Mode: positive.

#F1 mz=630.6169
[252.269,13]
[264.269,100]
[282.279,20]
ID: Main product ions: 282.279 C18H36NO+, 264.269 C18H34N+, 252.269 C17H34N+. Tentatively the lipid Cer 42:2;O2 (C42H81NO3, [M+H-H2O]+). Estimated probability 0.67. tR 1462 s.

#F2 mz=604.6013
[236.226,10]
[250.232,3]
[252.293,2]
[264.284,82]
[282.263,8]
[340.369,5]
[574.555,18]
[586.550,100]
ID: The ion is C40H78NO2+. This scan alone may not settle the call. Much of the strong signal is not assigned to this ion. tR 1466 s.

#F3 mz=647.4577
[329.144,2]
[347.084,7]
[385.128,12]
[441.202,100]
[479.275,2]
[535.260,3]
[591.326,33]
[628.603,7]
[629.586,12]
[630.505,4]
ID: The ion is C42H64O3P+. This scan alone may not settle the call. tR 1481 s.

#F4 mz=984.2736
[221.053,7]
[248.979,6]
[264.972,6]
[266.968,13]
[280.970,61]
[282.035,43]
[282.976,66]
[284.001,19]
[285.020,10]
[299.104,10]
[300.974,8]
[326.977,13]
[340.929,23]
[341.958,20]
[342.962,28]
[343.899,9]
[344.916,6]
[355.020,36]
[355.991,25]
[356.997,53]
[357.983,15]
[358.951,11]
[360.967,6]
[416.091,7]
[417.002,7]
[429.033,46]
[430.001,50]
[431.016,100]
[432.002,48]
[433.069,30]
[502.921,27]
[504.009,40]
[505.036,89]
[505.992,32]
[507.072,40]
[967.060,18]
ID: Likely siloxane background ion. This scan alone may not settle the call. Estimated probability 0.93. tR 1471 s.

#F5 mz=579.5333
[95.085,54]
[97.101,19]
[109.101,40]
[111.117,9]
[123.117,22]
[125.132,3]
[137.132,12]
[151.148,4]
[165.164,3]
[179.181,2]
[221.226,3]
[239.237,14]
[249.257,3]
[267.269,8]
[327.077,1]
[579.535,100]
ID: Peaks explained: 123.117 C9H15+, 109.101 C8H13+, 95.085 C7H11+. Ion formula probably C37H71O4+. tR 1456 s.

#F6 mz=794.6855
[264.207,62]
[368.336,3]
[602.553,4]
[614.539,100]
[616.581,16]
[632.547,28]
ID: The ion is C48H92NO7+. This scan alone may not settle the call. tR 1464 s.

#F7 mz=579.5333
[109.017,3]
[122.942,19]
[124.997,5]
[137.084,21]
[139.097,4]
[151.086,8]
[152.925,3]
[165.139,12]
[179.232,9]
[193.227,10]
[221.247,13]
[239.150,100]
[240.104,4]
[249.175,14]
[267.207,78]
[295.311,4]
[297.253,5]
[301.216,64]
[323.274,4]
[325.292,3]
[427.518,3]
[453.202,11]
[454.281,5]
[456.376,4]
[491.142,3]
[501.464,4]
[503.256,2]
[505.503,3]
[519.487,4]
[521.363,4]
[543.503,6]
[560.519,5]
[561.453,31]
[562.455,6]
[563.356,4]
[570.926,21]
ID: The ion is C37H71O4+. This scan alone may not settle the call. tR 1456 s.

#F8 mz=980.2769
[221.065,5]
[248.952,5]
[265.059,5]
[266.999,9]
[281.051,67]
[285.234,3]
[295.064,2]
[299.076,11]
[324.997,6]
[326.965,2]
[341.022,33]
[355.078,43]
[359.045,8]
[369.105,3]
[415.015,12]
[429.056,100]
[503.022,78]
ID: Likely formula C45H51NO22 ([M+Na]+, ion C45H51NNaO22+). This scan alone may not settle the call. Estimated probability 0.93. tR 1477 s.

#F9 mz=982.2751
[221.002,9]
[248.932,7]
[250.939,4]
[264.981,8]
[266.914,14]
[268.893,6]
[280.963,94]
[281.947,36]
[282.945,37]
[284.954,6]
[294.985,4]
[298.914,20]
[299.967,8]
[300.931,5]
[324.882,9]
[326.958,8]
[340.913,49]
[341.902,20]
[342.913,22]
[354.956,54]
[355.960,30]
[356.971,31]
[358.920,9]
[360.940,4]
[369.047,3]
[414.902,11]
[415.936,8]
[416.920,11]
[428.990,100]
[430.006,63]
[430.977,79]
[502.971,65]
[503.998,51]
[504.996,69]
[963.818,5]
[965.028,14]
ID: Likely siloxane background ion. This scan alone may not settle the call. Estimated probability 0.93. tR 1469 s.

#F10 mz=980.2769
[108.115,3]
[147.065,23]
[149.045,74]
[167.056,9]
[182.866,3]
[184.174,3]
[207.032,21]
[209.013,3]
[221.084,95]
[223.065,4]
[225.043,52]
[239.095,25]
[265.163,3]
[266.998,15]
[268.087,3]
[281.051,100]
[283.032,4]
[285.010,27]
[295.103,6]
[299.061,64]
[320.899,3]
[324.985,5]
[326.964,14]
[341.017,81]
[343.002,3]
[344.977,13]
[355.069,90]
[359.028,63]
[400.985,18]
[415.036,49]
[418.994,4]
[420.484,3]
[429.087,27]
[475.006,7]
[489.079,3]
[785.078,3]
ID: Low-mass fragments fit 149.045 C5H9O5+, 147.065 C6H11O4+. tR 1477 s.

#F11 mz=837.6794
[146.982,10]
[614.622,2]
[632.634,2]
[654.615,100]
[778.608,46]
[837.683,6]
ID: Precursor loses C3H9N to 778.608. Likely the lipid SM 42:1;O2 (C47H95N2O6P, [M+Na]+). Estimated probability 0.83. tR 1460 s.

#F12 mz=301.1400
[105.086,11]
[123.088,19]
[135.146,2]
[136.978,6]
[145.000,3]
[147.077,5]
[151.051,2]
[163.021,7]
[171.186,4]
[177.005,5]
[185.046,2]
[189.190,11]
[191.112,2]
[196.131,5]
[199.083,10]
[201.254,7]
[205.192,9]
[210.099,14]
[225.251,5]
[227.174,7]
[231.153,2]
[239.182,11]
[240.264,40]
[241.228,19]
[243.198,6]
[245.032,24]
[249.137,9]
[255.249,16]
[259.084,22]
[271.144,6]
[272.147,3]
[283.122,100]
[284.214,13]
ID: Ion formula probably C16H22NaO4+. This scan alone may not settle the call. tR 1476 s.

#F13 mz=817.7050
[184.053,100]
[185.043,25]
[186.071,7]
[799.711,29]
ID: Ion formula probably C47H96N2O6P+. The selected precursor is its M+2 isotope peak. tR 1458 s.

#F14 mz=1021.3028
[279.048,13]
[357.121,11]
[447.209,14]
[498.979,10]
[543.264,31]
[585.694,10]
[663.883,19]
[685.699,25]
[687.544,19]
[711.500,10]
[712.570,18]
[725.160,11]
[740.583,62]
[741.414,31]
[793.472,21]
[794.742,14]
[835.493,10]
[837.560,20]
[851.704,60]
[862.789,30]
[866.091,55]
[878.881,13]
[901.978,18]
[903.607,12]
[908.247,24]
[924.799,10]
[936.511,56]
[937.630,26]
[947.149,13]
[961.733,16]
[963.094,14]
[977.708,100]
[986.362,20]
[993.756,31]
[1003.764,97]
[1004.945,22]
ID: Ion formula probably C47H54N2NaO22+. Another ion of the same compound would help confirm this. tR 1478 s.

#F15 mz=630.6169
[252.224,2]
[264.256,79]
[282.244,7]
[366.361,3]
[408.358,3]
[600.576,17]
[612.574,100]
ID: The ion is C42H80NO2+. This scan alone may not settle the call. Much of the strong signal is not assigned to this ion. tR 1462 s.

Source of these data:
Acquired on: LTQ Velos ETD
This injection: method: LC-MS/MS lipidomics positive mode; run type: pooled QC
Title: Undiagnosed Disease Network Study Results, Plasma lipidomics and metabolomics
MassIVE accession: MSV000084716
